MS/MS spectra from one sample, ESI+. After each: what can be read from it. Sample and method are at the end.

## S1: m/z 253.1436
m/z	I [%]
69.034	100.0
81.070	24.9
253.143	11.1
C14H21O4+; most likely C14H20O4 as [M+H]+. No structure assigned. Likely class: Carboxylic acids and derivatives. Eluted at 1136 s.

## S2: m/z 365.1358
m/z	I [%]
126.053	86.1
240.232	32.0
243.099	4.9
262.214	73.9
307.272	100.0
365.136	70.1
Best ion formula, uncertain: C20H22NaO5+. Another ion of the same compound would help confirm this. Some main peaks are unassigned, so the spectrum may be mixed. Eluted at 1137 s.

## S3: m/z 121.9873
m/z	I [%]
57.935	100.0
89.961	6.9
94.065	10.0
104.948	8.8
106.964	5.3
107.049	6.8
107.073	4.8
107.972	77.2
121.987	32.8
Likely inorganic or metal-containing ion. Eluted at 1138 s.

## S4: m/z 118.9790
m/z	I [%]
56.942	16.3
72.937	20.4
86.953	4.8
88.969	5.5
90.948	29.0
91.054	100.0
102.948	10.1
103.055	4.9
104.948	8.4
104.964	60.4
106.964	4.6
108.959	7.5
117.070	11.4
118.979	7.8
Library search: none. Formula: undetermined. Neutral losses: C2H4 to 90.948, C2H6O to 72.937. Eluted at 1141 s.

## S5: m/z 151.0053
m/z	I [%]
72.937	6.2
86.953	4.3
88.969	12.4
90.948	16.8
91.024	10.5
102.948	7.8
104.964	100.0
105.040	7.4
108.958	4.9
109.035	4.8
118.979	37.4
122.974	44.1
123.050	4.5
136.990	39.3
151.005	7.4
Reads as iron adduct ion (FeC3H11O3+). Eluted at 1141 s.

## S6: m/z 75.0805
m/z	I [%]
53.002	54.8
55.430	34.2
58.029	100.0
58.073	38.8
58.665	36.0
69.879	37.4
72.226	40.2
C4H11O+; most likely C4H10O as [M+H]+. No structure assigned. Eluted at 1141 s.

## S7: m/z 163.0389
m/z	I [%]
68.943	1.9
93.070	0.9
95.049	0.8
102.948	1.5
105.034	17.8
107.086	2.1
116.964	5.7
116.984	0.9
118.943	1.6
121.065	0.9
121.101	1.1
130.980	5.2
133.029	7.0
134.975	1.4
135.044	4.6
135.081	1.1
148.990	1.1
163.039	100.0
Best ion formula, uncertain: C9H7O3+. Eluted at 1142 s.

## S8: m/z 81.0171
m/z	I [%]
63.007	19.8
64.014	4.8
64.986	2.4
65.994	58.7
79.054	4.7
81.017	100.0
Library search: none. Formula: undetermined. Neutral losses: H2O to 63.007. Eluted at 1143 s.

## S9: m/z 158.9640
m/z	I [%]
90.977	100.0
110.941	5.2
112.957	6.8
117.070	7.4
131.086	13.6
Likely inorganic or metal-containing ion. Eluted at 1143 s.

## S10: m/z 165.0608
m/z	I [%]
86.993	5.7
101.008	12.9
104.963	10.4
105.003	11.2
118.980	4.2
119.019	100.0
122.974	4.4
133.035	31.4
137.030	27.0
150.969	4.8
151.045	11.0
Reads as magnesium adduct ion (MgC4H13O5+). Eluted at 1145 s.

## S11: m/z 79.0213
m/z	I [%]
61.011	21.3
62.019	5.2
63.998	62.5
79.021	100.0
C2H6OS, seen as [M+H]+; assigned to Dimethyl sulfoxide, C[S+](C)[O-]. Eluted at 1146 s.
Ranked candidates for C2H6OS [M+H]+: Dimethyl sulfoxide, C[S+](C)[O-] (90%); none of these (10%)

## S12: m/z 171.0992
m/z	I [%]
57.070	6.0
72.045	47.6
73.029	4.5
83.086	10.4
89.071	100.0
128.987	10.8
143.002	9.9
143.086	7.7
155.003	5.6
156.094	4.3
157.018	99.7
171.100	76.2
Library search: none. Formula: undetermined. Fragments with one fitting formula: 57.070 C4H9+. Eluted at 1146 s.

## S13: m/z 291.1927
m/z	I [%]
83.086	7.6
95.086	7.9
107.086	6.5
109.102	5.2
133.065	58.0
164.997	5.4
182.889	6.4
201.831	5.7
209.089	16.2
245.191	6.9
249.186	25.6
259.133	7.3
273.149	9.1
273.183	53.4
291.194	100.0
Best ion formula, uncertain: C16H28NaO3+. This scan alone may not settle the call. Eluted at 1147 s.

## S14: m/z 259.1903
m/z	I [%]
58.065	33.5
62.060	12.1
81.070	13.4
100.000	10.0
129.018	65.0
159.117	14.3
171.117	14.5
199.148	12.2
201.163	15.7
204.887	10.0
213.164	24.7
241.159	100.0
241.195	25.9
Best ion formula, uncertain: C14H27O4+. This scan alone may not settle the call. Eluted at 1151 s.

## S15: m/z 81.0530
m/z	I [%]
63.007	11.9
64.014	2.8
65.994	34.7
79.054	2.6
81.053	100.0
Best ion formula, uncertain: C5H6N+. What was isolated is the M+1 isotope of that ion. Eluted at 1151 s.

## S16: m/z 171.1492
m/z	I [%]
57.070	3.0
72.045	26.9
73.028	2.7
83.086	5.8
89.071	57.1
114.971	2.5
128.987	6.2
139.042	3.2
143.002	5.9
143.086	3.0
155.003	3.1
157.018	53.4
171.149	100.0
Tentatively 3-Cyclohexyl-1,1-dimethylurea, CN(C)C(=O)NC1CCCCC1 (C9H18N2O, [M+H]+). Eluted at 1151 s.
Ranked candidates for C9H18N2O [M+H]+: 3-Cyclohexyl-1,1-dimethylurea, CN(C)C(=O)NC1CCCCC1 (53%); none of these (47%)

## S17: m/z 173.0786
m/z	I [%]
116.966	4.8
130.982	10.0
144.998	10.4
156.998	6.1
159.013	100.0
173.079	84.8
Best ion formula, uncertain: C6H14NaO4+. Another ion of the same compound would help confirm this. Eluted at 1153 s.

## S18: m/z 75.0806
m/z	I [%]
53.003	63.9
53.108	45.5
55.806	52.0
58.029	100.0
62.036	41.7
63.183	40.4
C4H11O+; most likely C4H10O as [M+H]+. No structure assigned. Eluted at 1153 s.

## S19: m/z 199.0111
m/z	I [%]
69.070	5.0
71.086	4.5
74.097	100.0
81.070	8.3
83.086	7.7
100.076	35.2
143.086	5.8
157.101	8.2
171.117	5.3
Reads as nickel adduct ion (NiC4H13O5+). This scan alone may not settle the call. Eluted at 1154 s.

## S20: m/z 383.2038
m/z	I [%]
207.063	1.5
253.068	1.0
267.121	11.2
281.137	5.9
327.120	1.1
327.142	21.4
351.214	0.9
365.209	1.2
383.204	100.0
Likely Tributyl citrate, CCCCOC(=O)CC(O)(CC(=O)OCCCC)C(=O)OCCCC (C18H32O7, [M+Na]+). Likely class: Carboxylic acids and derivatives. Eluted at 1154 s.
Ranked candidates for C18H32O7 [M+Na]+: Tributyl citrate, CCCCOC(=O)CC(O)(CC(=O)OCCCC)C(=O)OCCCC (88%); tris(2-methylpropyl) 2-hydroxypropane-1,2,3-tricarboxylate, CC(C)COC(=O)CC(O)(CC(=O)OCC(C)C)C(=O)OCC(C)C (6%); none of these (6%)

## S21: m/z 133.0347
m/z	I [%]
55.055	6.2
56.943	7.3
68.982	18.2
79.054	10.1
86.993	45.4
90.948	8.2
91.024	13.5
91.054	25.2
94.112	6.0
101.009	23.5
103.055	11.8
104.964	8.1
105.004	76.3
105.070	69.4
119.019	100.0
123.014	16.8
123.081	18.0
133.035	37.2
Reads as magnesium adduct ion (MgC3H9O4+). Eluted at 1155 s.

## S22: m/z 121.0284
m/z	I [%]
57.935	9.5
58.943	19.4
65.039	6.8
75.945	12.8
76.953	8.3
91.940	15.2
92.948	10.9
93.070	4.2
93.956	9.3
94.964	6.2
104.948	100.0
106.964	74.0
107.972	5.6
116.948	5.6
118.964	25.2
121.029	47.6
Best ion formula, uncertain: C7H5O2+. Some main peaks are unassigned, so the spectrum may be mixed. Eluted at 1155 s.

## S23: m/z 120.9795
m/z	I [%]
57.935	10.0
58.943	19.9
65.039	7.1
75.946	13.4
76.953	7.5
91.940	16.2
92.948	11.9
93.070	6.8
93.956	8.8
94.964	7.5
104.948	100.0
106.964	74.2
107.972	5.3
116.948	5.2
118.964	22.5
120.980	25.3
Likely inorganic or metal-containing ion. Eluted at 1156 s.

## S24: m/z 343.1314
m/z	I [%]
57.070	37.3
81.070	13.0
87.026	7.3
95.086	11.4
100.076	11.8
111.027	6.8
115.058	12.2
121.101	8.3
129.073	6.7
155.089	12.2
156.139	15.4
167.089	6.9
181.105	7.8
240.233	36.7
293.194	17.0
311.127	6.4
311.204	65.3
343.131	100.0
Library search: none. Formula: undetermined. Fragments with one fitting formula: 156.139 C9H18NO+, 121.101 C9H13+, 100.076 C5H10NO+, 95.086 C7H11+, 81.070 C6H9+, 57.070 C4H9+. Eluted at 1156 s.

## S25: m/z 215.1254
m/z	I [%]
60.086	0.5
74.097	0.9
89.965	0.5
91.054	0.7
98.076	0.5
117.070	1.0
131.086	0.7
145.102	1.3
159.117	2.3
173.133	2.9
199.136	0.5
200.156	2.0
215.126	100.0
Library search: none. Formula: undetermined. Fragments with one fitting formula: 74.097 C4H12N+. Eluted at 1156 s.

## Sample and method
Acquired on: Q Exactive HF
Sample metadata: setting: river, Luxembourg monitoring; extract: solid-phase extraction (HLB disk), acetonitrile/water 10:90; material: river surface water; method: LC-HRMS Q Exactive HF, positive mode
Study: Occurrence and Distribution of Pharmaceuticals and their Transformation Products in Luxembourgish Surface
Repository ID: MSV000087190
